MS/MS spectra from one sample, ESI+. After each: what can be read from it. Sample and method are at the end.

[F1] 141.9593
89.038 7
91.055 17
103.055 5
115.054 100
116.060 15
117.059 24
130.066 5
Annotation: Formula: undetermined. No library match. RT 0.9 min.

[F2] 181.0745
97.969 20
124.050 100 C5H6N3O+
125.049 6
181.072 26 precursor
Annotation: C7H9N4O2+; most likely C7H8N4O2 as [M+H]+. No structure assigned. RT 1.0 min.
Structure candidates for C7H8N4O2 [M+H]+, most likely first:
Theophylline, Cn1c(=O)c2[nH]cnc2n(C)c1=O, p=0.27
Paraxanthine, Cn1c(O)nc2ncn(C)c2c1=O, p=0.20
something else, p=0.53

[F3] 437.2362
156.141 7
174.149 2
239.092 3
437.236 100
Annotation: Tentative composition C18H38NaO10+. This ion alone may not settle the call. RT 3.5 min.

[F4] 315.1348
94.065 12 C6H8N+
96.080 11 C6H10N+
106.065 11 C7H8N+
108.081 11 C7H10N+
112.076 10 C6H10NO+
113.060 6 C6H9O2+
124.077 25 C7H10NO+
128.069 13
130.065 34 C9H8N+
131.070 7
132.046 22 C8H6NO+
132.081 27 C9H10N+
138.093 25
142.064 7
146.060 59 C9H8NO+
148.076 6 C9H10NO+
152.071 9 C8H10NO2+
157.076 11 C10H9N2+
158.060 100 C10H8NO+
159.063 9
160.075 53
170.081 89 C8H12NO3+
171.086 7
172.077 7 C11H10NO+
175.086 13 C10H11N2O+
176.072 7 C10H10NO2+
204.066 7 C11H10NO3+
224.108 6 C15H14NO+
227.118 7 C14H15N2O+
251.118 10 C16H15N2O+
253.135 7 C16H17N2O+
255.113 9 C15H15N2O2+
269.126 13
273.124 15 C15H17N2O3+
297.132 9
315.134 43 precursor
Annotation: C17H19N2O4+; most likely C17H18N2O4 as [M+H]+. No structure assigned. RT 3.6 min.

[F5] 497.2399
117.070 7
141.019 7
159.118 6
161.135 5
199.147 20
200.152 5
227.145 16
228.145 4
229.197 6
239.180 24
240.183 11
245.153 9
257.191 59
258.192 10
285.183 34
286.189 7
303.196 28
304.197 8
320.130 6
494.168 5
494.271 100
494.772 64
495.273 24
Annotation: Small ions: 159.118 C12H15+, 141.019 C6H5O4+, 117.070 C9H9+. Formula: undetermined. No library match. RT 4.4 min.

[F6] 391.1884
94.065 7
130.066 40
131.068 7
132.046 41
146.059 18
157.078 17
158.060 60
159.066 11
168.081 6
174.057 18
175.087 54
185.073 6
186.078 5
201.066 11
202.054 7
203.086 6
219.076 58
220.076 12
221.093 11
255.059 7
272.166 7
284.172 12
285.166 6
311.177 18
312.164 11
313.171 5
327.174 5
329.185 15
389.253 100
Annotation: Small ions: 130.066 C9H8N+, 94.065 C6H8N+. Possible markers: 130.066 (indole methylene). Formula: undetermined. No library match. RT 4.7 min.

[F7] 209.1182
77.040 6
84.959 6
91.054 7 C7H7+
95.049 10 C6H7O+
100.018 6
105.046 7
107.050 100 C7H7O+
112.990 15
115.059 6
119.051 9
131.005 5
132.995 10
135.080 98 C9H11O+
136.084 12
152.048 7
153.067 8
161.054 14
161.096 11 C11H13O+
165.068 11
167.005 6
169.016 7
195.080 6
Annotation: Tentative composition C12H17O3+. This spectrum alone may not be enough to confirm it. RT 4.8 min.

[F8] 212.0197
124.022 6 C6H6NS+
135.015 9
136.021 15 C7H6NS+ (*c1nc2ccccc2s1)
165.978 23 C7H4NS2+
167.994 100 C7H6NS2+
168.997 9
169.990 9
194.010 19 C9H8NS2+
Annotation: Likely 2-(1,3-benzothiazol-2-ylsulfanyl)ethanol, OCCSc1nc2ccccc2s1 (C9H9NOS2, [M+H]+). Likely class: Benzothiazoles. RT 4.8 min.
Structure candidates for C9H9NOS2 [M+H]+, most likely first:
2-(1,3-benzothiazol-2-ylsulfanyl)ethanol, OCCSc1nc2ccccc2s1, p=0.73
1-(1,3-benzothiazol-2-ylsulfanyl)ethanol, CC(O)Sc1nc2ccccc2s1, p=0.03
2-(2,1-benzothiazol-3-ylsulfanyl)ethanol, OCCSc1snc2ccccc12, p=0.03
something else, p=0.21

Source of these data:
Organism: Homo sapiens
Mass spectrometer: maXis
Preparation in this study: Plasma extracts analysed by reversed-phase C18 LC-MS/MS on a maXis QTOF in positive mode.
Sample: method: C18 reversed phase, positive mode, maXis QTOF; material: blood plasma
Dataset: ONR - Human-Plasma - QTOF
MassIVE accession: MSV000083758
